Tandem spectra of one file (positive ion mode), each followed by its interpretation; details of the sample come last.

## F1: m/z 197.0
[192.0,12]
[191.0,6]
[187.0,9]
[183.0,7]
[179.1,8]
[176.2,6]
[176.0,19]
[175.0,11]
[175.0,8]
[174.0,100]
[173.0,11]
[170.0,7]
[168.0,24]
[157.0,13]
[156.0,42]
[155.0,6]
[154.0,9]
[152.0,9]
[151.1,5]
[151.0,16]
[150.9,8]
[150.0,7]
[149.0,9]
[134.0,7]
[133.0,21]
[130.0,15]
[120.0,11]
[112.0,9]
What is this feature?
Reads as inorganic or metal-containing ion. A better scan would help confirm this. Estimated probability 0.70. It comes off at 74 s.

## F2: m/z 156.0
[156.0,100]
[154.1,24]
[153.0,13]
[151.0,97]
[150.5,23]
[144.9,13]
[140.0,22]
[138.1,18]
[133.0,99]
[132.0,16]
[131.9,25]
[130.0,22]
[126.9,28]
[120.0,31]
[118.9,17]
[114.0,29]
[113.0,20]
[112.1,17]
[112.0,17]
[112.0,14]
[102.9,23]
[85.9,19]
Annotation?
Reads as inorganic or metal-containing ion. A better scan would help confirm this. Estimated probability 0.52. It comes off at 142 s.

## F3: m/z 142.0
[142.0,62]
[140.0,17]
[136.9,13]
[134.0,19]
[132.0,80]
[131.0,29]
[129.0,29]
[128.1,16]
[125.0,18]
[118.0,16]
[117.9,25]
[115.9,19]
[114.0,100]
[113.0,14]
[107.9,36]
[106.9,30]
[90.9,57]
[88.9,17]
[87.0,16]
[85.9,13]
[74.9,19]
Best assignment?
Reads as inorganic or metal-containing ion. A better scan would help confirm this. Estimated probability 0.64. It comes off at 317 s.

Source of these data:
Acquired on: maXis 4G
Run type: blank
Project: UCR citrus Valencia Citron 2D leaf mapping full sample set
